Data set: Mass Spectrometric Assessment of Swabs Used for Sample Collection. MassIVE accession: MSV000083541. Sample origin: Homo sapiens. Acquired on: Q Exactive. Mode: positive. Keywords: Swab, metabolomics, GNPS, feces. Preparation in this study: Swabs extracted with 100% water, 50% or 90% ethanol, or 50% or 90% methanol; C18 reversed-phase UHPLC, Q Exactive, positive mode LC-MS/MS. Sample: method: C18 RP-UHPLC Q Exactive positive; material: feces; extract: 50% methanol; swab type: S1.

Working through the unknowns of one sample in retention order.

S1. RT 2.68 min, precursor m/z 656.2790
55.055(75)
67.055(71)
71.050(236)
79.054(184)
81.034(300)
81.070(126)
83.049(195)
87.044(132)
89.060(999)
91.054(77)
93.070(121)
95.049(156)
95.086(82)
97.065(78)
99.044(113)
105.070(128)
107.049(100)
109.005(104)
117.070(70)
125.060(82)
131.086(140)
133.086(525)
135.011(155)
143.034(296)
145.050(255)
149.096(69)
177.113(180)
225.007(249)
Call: Fragments with one fitting formula: 149.096 C10H13O+, 145.050 C6H9O4+, 131.086 C10H11+, 125.060 C7H9O2+, 117.070 C9H9+, 107.049 C7H7O+, 105.070 C8H9+, 99.044 C5H7O2+, 97.065 C6H9O+, 95.086 C7H11+, 95.049 C6H7O+, 93.070 C7H9+, 91.054 C7H7+, 89.060 C4H9O2+, 87.044 C4H7O2+, 83.049 C5H7O+, 81.070 C6H9+, 81.034 C5H5O+, 79.054 C6H7+, 71.050 C4H7O+, 67.055 C5H7+, 55.055 C4H7+.

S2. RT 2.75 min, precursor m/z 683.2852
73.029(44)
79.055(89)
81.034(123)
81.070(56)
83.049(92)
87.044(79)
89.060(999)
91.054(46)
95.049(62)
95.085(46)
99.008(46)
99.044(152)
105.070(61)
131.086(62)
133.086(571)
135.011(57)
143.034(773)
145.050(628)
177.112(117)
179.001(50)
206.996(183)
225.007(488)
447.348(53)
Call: Fragments with one fitting formula: 145.050 C6H9O4+, 143.034 C6H7O4+, 131.086 C10H11+, 105.070 C8H9+, 99.044 C5H7O2+, 95.049 C6H7O+, 89.060 C4H9O2+, 87.044 C4H7O2+, 83.049 C5H7O+, 81.070 C6H9+, 81.034 C5H5O+, 79.055 C6H7+.

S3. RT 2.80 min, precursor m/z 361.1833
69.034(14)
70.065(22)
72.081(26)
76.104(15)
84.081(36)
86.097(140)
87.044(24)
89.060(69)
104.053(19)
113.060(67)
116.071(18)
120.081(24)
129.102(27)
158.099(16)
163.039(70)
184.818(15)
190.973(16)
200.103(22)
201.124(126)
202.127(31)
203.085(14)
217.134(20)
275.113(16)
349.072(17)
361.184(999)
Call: Fragments with one fitting formula: 129.102 C6H13N2O+, 120.081 C8H10N+, 116.071 C5H10NO2+, 113.060 C6H9O2+, 89.060 C4H9O2+, 87.044 C4H7O2+, 86.097 C5H12N+, 84.081 C5H10N+, 72.081 C4H10N+, 70.065 C4H8N+, 69.034 C4H5O+.

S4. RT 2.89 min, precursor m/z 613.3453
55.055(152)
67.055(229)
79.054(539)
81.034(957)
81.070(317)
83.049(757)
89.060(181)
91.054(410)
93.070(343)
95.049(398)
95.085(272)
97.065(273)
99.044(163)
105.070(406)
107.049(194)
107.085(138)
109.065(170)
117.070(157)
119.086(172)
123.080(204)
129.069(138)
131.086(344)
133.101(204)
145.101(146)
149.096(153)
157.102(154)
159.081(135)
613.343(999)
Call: Fragments with one fitting formula: 157.102 C12H13+, 149.096 C10H13O+, 145.101 C11H13+, 131.086 C10H11+, 123.080 C8H11O+, 119.086 C9H11+, 117.070 C9H9+, 109.065 C7H9O+, 107.085 C8H11+, 107.049 C7H7O+, 105.070 C8H9+, 99.044 C5H7O2+, 97.065 C6H9O+, 95.085 C7H11+, 95.049 C6H7O+, 93.070 C7H9+, 91.054 C7H7+, 89.060 C4H9O2+, 83.049 C5H7O+, 81.070 C6H9+, 81.034 C5H5O+, 79.054 C6H7+, 67.055 C5H7+, 55.055 C4H7+.

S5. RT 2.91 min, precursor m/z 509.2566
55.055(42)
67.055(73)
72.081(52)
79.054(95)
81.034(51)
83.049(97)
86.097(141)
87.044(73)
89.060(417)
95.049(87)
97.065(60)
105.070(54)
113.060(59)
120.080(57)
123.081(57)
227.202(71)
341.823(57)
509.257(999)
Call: Fragments with one fitting formula: 123.081 C8H11O+, 113.060 C6H9O2+, 105.070 C8H9+, 97.065 C6H9O+, 95.049 C6H7O+, 89.060 C4H9O2+, 87.044 C4H7O2+, 86.097 C5H12N+, 83.049 C5H7O+, 81.034 C5H5O+, 79.054 C6H7+, 72.081 C4H10N+, 67.055 C5H7+, 55.055 C4H7+.

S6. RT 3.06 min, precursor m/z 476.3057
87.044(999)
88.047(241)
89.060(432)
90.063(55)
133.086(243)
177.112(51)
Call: Tentatively decaethylene glycol, OCCOCCOCCOCCOCCOCCOCCOCCOCCOCCO or a related isomer (C20H42O11, [M+NH4]+). Class: Organooxygen compounds. Estimated probability 0.57.
Ranked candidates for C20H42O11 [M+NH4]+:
- decaethylene glycol, OCCOCCOCCOCCOCCOCCOCCOCCOCCOCCO 47%
- other 53%
Peak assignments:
- 87.044: C4H7O2+
- 89.060: C4H9O2+

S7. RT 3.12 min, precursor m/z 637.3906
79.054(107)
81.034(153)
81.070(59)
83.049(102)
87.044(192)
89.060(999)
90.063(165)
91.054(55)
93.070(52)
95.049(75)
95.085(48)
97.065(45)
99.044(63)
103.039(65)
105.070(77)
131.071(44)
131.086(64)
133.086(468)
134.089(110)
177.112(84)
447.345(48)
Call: [M+H]+ of C28H58O15; best candidate, uncertain: HO-PEG14-OH, OCCOCCOCCOCCOCCOCCOCCOCCOCCOCCOCCOCCOCCOCCO. The selected precursor is its M+2 isotope peak. Estimated probability 0.68.

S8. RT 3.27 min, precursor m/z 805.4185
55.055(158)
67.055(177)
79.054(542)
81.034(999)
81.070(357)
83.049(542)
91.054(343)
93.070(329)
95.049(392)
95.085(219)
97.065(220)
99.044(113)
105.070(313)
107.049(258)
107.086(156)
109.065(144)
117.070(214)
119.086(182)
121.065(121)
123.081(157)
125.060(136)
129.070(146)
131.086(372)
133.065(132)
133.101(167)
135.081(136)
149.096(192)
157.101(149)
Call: [M+K]+ of C34H70O18, probably HO-PEG17-OH, OCCOCCOCCOCCOCCOCCOCCOCCOCCOCCOCCOCCOCCOCCOCCOCCOCCO. This ion alone may not settle the call. Estimated probability 0.71.
Peak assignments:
- 55.055: C4H7+
- 67.055: C5H7+
- 79.054: C6H7+
- 81.034: C5H5O+
- 81.070: C6H9+
- 83.049: C5H7O+
- 91.054: C7H7+
- 93.070: C7H9+
- 95.049: C6H7O+
- 95.085: C7H11+
- 97.065: C6H9O+
- 99.044: C5H7O2+
- 105.070: C8H9+
- 107.049: C7H7O+
- 107.086: C8H11+
- 109.065: C7H9O+
- 117.070: C9H9+
- 119.086: C9H11+
- 121.065: C8H9O+
- 123.081: C8H11O+
- 125.060: C7H9O2+
- 129.070: C10H9+
- 131.086: C10H11+
- 133.065: C9H9O+
- 135.081: C9H11O+
- 149.096: C10H13O+
- 157.101: C12H13+

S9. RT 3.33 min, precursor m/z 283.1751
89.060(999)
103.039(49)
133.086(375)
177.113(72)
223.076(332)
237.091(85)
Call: Likely Hexaethylene glycol, OCCOCCOCCOCCOCCOCCO or a close isomer (C12H26O7, [M+H]+). Class: Organooxygen compounds. Estimated probability 0.89.
Ranked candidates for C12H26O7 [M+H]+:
- Hexaethylene glycol, OCCOCCOCCOCCOCCOCCO 45%
- other 55%
Peak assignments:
- 89.060: C4H9O2+ loss of C8H18O5
- 103.039: C4H7O3+ loss of C8H20O4

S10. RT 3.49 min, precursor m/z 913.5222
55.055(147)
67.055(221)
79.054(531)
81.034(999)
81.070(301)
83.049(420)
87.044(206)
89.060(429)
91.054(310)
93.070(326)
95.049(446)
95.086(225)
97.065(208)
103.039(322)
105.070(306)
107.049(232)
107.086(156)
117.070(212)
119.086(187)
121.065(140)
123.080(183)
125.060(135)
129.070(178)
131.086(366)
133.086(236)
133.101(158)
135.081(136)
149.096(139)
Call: Fragments with one fitting formula: 149.096 C10H13O+, 135.081 C9H11O+, 131.086 C10H11+, 129.070 C10H9+, 125.060 C7H9O2+, 123.080 C8H11O+, 121.065 C8H9O+, 119.086 C9H11+, 117.070 C9H9+, 107.086 C8H11+, 107.049 C7H7O+, 105.070 C8H9+, 103.039 C4H7O3+, 97.065 C6H9O+, 95.086 C7H11+, 95.049 C6H7O+, 93.070 C7H9+, 91.054 C7H7+, 89.060 C4H9O2+, 87.044 C4H7O2+, 83.049 C5H7O+, 81.070 C6H9+, 81.034 C5H5O+, 79.054 C6H7+, 67.055 C5H7+, 55.055 C4H7+.

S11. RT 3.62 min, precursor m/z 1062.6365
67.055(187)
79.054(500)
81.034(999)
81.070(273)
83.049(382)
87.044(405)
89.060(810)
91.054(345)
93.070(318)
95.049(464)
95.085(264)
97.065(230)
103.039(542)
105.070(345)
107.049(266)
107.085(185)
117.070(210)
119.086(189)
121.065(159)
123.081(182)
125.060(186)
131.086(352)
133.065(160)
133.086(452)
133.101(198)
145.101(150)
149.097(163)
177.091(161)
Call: Best ion formula, uncertain: C57H92NO17+. Estimated probability 0.75.
Peak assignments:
- 67.055: C5H7+
- 79.054: C6H7+
- 81.034: C5H5O+
- 81.070: C6H9+
- 83.049: C5H7O+
- 87.044: C4H7O2+
- 91.054: C7H7+
- 93.070: C7H9+
- 95.049: C6H7O+
- 95.085: C7H11+
- 97.065: C6H9O+
- 103.039: C4H7O3+
- 105.070: C8H9+
- 107.049: C7H7O+
- 107.085: C8H11+
- 117.070: C9H9+
- 119.086: C9H11+
- 121.065: C8H9O+
- 123.081: C8H11O+
- 125.060: C7H9O2+
- 131.086: C10H11+
- 133.065: C9H9O+
- 145.101: C11H13+
- 149.097: C10H13O+
- 177.091: C11H13O2+

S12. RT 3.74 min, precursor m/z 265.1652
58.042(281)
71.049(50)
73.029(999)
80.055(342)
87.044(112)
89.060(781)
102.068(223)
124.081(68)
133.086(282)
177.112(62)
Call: [M+H]+ of C12H24O6; best candidate, uncertain: 18-Crown-6, C1COCCOCCOCCOCCOCCO1. Estimated probability 0.51.
Ranked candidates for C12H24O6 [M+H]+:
- 18-Crown-6, C1COCCOCCOCCOCCOCCO1 51%
- other 49%
Peak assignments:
- 71.049: C4H7O+ loss of C8H18O5
- 73.029: C3H5O2+ loss of C9H20O4
- 87.044: C4H7O2+ loss of C8H18O4
- 89.060: C4H9O2+ loss of C8H16O4

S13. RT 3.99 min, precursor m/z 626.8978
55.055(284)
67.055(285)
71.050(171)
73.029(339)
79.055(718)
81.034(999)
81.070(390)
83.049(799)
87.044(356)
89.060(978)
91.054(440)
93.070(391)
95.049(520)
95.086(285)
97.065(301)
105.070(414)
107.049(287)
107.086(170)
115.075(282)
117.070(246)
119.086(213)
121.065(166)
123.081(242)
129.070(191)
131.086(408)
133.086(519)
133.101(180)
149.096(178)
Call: Fragments with one fitting formula: 149.096 C10H13O+, 131.086 C10H11+, 129.070 C10H9+, 123.081 C8H11O+, 121.065 C8H9O+, 119.086 C9H11+, 117.070 C9H9+, 115.075 C6H11O2+, 107.086 C8H11+, 107.049 C7H7O+, 105.070 C8H9+, 97.065 C6H9O+, 95.086 C7H11+, 95.049 C6H7O+, 93.070 C7H9+, 91.054 C7H7+, 89.060 C4H9O2+, 87.044 C4H7O2+, 83.049 C5H7O+, 81.070 C6H9+, 81.034 C5H5O+, 79.055 C6H7+, 73.029 C3H5O2+, 71.050 C4H7O+, 67.055 C5H7+, 55.055 C4H7+.

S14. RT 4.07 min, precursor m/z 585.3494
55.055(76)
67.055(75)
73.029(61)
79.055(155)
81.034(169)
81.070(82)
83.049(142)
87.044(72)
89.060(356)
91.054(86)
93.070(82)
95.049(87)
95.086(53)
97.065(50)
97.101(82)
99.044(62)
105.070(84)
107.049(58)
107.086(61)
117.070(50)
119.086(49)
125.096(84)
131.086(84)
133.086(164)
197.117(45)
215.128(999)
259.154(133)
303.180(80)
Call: The ion is C27H53O13+. A better scan would help confirm this. Estimated probability 0.90.
Peak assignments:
- 55.055: C4H7+
- 67.055: C5H7+
- 73.029: C3H5O2+
- 79.055: C6H7+
- 81.034: C5H5O+
- 81.070: C6H9+
- 83.049: C5H7O+
- 87.044: C4H7O2+
- 89.060: C4H9O2+
- 91.054: C7H7+
- 93.070: C7H9+
- 95.049: C6H7O+
- 95.086: C7H11+
- 97.065: C6H9O+
- 97.101: C7H13+
- 99.044: C5H7O2+
- 105.070: C8H9+
- 107.049: C7H7O+
- 107.086: C8H11+
- 117.070: C9H9+
- 119.086: C9H11+
- 125.096: C8H13O+
- 131.086: C10H11+
- 197.117: C11H17O3+
- 215.128: C11H19O4+
- 259.154: C13H23O5+
- 303.180: C15H27O6+

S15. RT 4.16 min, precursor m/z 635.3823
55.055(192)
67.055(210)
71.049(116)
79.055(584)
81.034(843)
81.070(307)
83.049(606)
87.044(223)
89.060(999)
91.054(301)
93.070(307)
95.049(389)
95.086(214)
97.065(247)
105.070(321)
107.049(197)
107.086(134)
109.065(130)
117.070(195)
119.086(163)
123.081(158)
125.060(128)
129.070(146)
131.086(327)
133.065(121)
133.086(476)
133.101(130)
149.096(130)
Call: Fragments with one fitting formula: 149.096 C10H13O+, 131.086 C10H11+, 129.070 C10H9+, 125.060 C7H9O2+, 123.081 C8H11O+, 119.086 C9H11+, 117.070 C9H9+, 109.065 C7H9O+, 107.086 C8H11+, 107.049 C7H7O+, 105.070 C8H9+, 97.065 C6H9O+, 95.086 C7H11+, 95.049 C6H7O+, 93.070 C7H9+, 91.054 C7H7+, 89.060 C4H9O2+, 87.044 C4H7O2+, 83.049 C5H7O+, 81.070 C6H9+, 81.034 C5H5O+, 79.055 C6H7+, 71.049 C4H7O+, 67.055 C5H7+, 55.055 C4H7+.

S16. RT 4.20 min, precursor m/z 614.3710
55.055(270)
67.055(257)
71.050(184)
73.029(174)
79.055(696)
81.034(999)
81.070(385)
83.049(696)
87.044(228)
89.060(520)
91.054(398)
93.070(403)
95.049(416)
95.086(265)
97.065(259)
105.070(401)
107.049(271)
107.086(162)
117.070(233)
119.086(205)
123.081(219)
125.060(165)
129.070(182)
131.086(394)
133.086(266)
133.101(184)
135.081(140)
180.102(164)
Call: Candidate ion formulas, none certain: C32H56NO8S+ (100% of fragment height). Under C32H56NO8S+: fragments: 180.102 C10H14NO2+, 135.081 C9H11O+, 131.086 C10H11+, 129.070 C10H9+, 125.060 C7H9O2+, 123.081 C8H11O+, 119.086 C9H11+, 117.070 C9H9+, 107.086 C8H11+, 107.049 C7H7O+, 105.070 C8H9+, 97.065 C6H9O+, 95.086 C7H11+, 95.049 C6H7O+, 93.070 C7H9+, 91.054 C7H7+, 87.044 C4H7O2+, 83.049 C5H7O+, 81.070 C6H9+, 81.034 C5H5O+, 79.055 C6H7+, 73.029 C3H5O2+, 71.050 C4H7O+, 67.055 C5H7+, 55.055 C4H7+.

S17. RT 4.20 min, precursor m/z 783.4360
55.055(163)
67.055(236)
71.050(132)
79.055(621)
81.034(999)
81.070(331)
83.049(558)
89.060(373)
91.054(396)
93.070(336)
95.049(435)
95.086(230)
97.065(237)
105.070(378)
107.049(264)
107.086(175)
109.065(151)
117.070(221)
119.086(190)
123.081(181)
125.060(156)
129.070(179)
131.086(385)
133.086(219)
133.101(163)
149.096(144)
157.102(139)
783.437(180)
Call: Best ion formula, uncertain: C35H68NaO17+. This ion alone may not settle the call. Estimated probability 0.69.
Peak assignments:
- 55.055: C4H7+
- 67.055: C5H7+
- 71.050: C4H7O+
- 79.055: C6H7+
- 81.034: C5H5O+
- 81.070: C6H9+
- 83.049: C5H7O+
- 89.060: C4H9O2+
- 91.054: C7H7+
- 93.070: C7H9+
- 95.049: C6H7O+
- 95.086: C7H11+
- 97.065: C6H9O+
- 105.070: C8H9+
- 107.049: C7H7O+
- 107.086: C8H11+
- 109.065: C7H9O+
- 117.070: C9H9+
- 119.086: C9H11+
- 123.081: C8H11O+
- 125.060: C7H9O2+
- 129.070: C10H9+
- 131.086: C10H11+
- 149.096: C10H13O+
- 157.102: C12H13+
- 783.437: precursor

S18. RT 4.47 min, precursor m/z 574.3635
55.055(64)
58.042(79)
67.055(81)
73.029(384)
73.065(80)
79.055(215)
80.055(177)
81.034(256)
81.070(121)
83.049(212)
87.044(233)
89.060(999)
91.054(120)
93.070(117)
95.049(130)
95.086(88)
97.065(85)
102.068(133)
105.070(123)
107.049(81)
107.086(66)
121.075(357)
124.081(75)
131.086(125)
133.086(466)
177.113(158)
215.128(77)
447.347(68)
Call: Fragments with one fitting formula: 131.086 C10H11+, 107.086 C8H11+, 107.049 C7H7O+, 105.070 C8H9+, 97.065 C6H9O+, 95.086 C7H11+, 95.049 C6H7O+, 93.070 C7H9+, 91.054 C7H7+, 89.060 C4H9O2+, 87.044 C4H7O2+, 83.049 C5H7O+, 81.070 C6H9+, 81.034 C5H5O+, 79.055 C6H7+, 73.065 C4H9O+, 73.029 C3H5O2+, 67.055 C5H7+, 55.055 C4H7+.

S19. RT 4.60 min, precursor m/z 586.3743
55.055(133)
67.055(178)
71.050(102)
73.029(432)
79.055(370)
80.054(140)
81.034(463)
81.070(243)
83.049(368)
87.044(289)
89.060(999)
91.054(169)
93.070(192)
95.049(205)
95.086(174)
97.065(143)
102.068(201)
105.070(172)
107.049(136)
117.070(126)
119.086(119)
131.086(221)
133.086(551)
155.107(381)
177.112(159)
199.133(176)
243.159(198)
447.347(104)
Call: Candidate ion formulas, none certain: C34H52NO7+ (100% of fragment height). Under C34H52NO7+: main product ions: 447.347 C28H47O4+, 243.159 C13H23O4+, 199.133 C11H19O3+, 155.107 C9H15O2+, 131.086 C10H11+, 119.086 C9H11+, 117.070 C9H9+, 107.049 C7H7O+, 105.070 C8H9+, 97.065 C6H9O+, 95.086 C7H11+, 95.049 C6H7O+, 93.070 C7H9+, 91.054 C7H7+, 87.044 C4H7O2+, 83.049 C5H7O+, 81.070 C6H9+, 81.034 C5H5O+, 79.055 C6H7+, 73.029 C3H5O2+, 71.050 C4H7O+, 67.055 C5H7+, 55.055 C4H7+.
